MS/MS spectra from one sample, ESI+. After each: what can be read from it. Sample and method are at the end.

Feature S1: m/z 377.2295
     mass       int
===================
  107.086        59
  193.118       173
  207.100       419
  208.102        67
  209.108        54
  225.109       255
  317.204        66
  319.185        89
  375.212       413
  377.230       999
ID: Tentative composition C20H34NaO5+. Observed at 5.0 min.

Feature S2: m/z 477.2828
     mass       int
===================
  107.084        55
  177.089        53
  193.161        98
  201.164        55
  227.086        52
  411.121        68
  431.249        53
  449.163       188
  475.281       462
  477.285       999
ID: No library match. No formula scored well. Observed at 6.7 min.

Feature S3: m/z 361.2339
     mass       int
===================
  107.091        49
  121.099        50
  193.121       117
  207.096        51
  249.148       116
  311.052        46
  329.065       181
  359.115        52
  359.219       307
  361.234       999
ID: Tentative composition C20H34NaO4+. May be an in-source fragment. Observed at 5.7 min.

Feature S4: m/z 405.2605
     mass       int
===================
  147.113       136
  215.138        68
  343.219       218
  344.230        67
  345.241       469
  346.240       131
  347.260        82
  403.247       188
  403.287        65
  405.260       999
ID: Tentative composition C22H38NaO5+. Observed at 6.0 min.

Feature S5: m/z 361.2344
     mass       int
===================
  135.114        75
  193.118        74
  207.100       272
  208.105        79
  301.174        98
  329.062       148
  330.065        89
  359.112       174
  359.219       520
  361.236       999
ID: Ion C20H34NaO4+, likely [M+Na]+ of C20H34O4; structure open. Observed at 5.6 min.

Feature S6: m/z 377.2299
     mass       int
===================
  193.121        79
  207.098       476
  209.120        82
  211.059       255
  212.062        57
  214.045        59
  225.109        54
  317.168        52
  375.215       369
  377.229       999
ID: Tentative composition C20H34NaO5+. Observed at 4.8 min.

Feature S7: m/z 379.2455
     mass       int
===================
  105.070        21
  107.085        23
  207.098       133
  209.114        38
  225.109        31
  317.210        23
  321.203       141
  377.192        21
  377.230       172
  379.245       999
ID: Fragments: 321.203 C17H30NaO4+, 225.109 C10H18NaO4+, 107.085 C8H11+, 105.070 C8H9+. Tentative composition C20H36NaO5+. Observed at 4.9 min.

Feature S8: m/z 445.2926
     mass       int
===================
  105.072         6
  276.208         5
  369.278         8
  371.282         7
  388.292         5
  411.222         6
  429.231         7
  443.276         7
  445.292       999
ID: Tentative composition C25H42NaO5+. Observed at 5.6 min.

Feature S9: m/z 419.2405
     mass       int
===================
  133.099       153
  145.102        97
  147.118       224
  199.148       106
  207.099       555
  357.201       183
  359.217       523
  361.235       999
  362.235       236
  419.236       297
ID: Tentative composition C22H36NaO6+. (p = 0.88). Observed at 5.6 min.

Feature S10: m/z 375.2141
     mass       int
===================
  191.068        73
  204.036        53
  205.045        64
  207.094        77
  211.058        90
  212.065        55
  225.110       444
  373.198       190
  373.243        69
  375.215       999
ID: Tentative composition C20H32NaO5+. (p = 0.89). Observed at 5.5 min.

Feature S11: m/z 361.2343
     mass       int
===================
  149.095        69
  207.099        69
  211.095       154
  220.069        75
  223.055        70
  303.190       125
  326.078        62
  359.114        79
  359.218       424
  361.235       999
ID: Tentative composition C20H34NaO4+. Observed at 5.3 min.

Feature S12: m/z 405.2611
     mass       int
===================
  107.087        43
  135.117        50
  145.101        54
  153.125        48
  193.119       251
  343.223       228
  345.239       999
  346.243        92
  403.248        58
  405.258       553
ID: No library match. No formula scored well. Precursor loses C2H4O2 to 345.239. Small ions: 145.101 C11H13+. Observed at 6.3 min.

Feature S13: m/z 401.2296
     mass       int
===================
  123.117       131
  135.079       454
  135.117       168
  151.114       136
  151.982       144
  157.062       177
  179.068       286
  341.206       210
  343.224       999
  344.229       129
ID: Main product ions: 343.224 C20H32NaO3+, 179.068 C8H12NaO3+, 157.062 C9H10NaO+, 135.117 C10H15+. Tentative composition C22H34NaO5+. (p = 0.85). Observed at 6.4 min.

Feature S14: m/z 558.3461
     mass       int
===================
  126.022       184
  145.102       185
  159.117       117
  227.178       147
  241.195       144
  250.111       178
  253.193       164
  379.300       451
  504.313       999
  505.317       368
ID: [M+H]+ of C29H51NO7S; a weak lead is CC(CCCC(C)C1CCC2C3C(O)CC4CC(O)CCC4(C)C3CC(O)C12C)C(=O)NCCS(=O)(=O)O or something close to it. Likely class: Steroids and steroid derivatives. (p = 0.51). Observed at 4.8 min.
Candidates for C29H51NO7S [M+H]+, with the chance of each: 0.27 CC(CCCC(C)C1CCC2C3C(O)CC4CC(O)CCC4(C)C3CC(O)C12C)C(=O)NCCS(=O)(=O)O; 0.06 CC(CCCC(C)C1C(O)CC2C3C(O)CC4CC(O)CCC4(C)C3CCC21C)C(=O)NCCS(=O)(=O)O (in silico); 0.05 CC(CCCC(C)C1CCC2C3C(O)CC4CC(O)CC(O)C4(C)C3CCC12C)C(=O)NCCS(=O)(=O)O; 0.62 something else

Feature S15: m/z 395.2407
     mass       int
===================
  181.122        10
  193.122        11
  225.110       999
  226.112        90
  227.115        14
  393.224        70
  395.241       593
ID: Tentative composition C20H36NaO6+. (p = 0.86). Observed at 4.1 min.

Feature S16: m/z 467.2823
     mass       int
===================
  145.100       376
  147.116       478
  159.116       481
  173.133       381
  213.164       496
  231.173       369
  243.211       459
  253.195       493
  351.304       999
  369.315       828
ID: Peaks explained: 369.315 C26H41O+, 253.195 C19H25+, 213.164 C16H21+, 147.116 C11H15+. Ion C26H43O5S+, likely [M+H-2H2O]+ of C26H46O7S; structure open. Likely class: Steroids and steroid derivatives. (p = 0.82). Observed at 5.0 min.

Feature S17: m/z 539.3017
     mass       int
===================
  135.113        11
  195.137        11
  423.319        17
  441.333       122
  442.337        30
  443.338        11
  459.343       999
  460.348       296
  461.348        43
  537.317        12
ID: Ion C27H48NaO7S+, likely [M+Na]+ of C27H48O7S; structure open. Likely class: Steroids and steroid derivatives. (p = 0.87). Observed at 5.2 min.

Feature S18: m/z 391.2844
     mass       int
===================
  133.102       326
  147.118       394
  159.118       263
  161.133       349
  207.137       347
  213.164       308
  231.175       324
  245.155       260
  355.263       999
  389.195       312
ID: Composition C24H39O4+; not identified further. Observed at 4.9 min.

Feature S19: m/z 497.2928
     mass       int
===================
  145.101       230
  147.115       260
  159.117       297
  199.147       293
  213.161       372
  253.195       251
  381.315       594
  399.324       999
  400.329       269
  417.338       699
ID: Composition C27H45O6S+; not identified further. A better scan would help confirm this. Observed at 4.7 min.

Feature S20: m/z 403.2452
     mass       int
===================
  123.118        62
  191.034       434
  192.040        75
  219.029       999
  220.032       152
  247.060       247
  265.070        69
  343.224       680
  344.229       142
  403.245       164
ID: Tentative composition C22H36NaO5+. Observed at 6.4 min.

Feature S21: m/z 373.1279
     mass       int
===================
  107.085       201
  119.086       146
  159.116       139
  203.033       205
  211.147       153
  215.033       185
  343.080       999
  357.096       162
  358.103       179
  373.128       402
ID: Peaks explained: 357.096 C19H17O7+, 343.080 C18H15O7+, 215.033 C12H7O4+, 203.033 C11H7O4+, 119.086 C9H11+, 107.085 C8H11+. Ion C20H21O7+, likely [M+H]+ of C20H20O7; structure open. (p = 0.70). Observed at 4.5 min.

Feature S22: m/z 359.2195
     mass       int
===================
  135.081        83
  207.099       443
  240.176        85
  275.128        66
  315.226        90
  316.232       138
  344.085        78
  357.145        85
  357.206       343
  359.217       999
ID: Tentative composition C20H32NaO4+. Observed at 5.9 min.

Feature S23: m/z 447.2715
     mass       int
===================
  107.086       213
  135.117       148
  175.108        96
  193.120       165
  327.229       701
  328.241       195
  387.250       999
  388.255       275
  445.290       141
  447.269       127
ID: Fragments: 387.250 C22H36NaO4+, 327.229 C20H32NaO2+, 107.086 C8H11+. Ion C24H40NaO6+, likely [M+Na]+ of C24H40O6; structure open. Likely class: Prenol lipids. (p = 0.76). Observed at 6.2 min.

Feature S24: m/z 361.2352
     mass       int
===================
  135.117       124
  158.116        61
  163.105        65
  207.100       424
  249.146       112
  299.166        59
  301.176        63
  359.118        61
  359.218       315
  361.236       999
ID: Tentative composition C20H34NaO4+. Observed at 5.6 min.

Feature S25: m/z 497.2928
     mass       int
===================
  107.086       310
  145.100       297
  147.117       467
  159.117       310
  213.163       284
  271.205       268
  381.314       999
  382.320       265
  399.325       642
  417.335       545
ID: Fragments: 417.335 C27H45O3+, 399.325 C27H43O2+. Composition C27H45O6S+; not identified further. Likely class: Steroids and steroid derivatives. (p = 1.00). Observed at 4.7 min.

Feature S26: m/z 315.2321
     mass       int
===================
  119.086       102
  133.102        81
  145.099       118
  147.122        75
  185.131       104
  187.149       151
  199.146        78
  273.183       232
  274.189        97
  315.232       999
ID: Tentative composition C21H31O2+. Observed at 5.9 min.

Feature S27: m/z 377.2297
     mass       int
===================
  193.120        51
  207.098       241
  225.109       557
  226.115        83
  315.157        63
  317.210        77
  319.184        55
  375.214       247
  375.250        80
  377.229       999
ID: Tentative composition C20H34NaO5+. (p = 0.80). Observed at 5.0 min.

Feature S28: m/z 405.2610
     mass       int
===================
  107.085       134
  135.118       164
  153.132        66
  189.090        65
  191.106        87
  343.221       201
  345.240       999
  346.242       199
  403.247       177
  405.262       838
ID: Peaks explained: 345.240 C20H34NaO3+, 135.118 C10H15+, 107.085 C8H11+. Tentative composition C22H38NaO5+. (p = 0.80). Observed at 5.4 min.

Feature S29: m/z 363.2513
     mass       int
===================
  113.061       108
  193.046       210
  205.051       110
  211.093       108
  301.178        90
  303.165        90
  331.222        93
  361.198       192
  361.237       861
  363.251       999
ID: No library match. No formula scored well. Observed at 4.9 min.

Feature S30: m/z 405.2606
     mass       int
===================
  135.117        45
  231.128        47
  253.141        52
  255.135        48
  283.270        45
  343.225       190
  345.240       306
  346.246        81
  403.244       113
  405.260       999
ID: Tentative composition C22H38NaO5+. Observed at 6.0 min.

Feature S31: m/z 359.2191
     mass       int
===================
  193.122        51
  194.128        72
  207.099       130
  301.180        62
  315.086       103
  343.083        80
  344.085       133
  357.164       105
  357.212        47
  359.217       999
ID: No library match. No formula scored well. Observed at 5.4 min.

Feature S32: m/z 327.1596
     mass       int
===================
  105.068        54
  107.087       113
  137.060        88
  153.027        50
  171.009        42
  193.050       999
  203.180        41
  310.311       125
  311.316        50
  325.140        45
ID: Tentative composition C20H23O4+. A better scan would help confirm this. (p = 0.72). Observed at 6.2 min.

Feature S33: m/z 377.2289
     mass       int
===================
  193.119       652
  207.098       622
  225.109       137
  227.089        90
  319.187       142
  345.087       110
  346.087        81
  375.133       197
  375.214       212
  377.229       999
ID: Tentative composition C20H34NaO5+. A better scan would help confirm this. (p = 0.75). Observed at 4.7 min.

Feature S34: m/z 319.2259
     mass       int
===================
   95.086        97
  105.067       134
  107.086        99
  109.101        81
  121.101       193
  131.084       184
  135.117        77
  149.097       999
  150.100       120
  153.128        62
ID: Tentative composition C20H31O3+. (p = 0.89). Observed at 6.6 min.

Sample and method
Organism listed for the study: Chordata
MS platform: maXis
This injection: animal group: amphibian; method: C18 reverse phase, ESI positive, maXis Impact HD; health: no disease reported; extract: methanol (100%); material: feces (bile acid extract)
Data set: TEST Bile Acids
Tags: Bile Acids
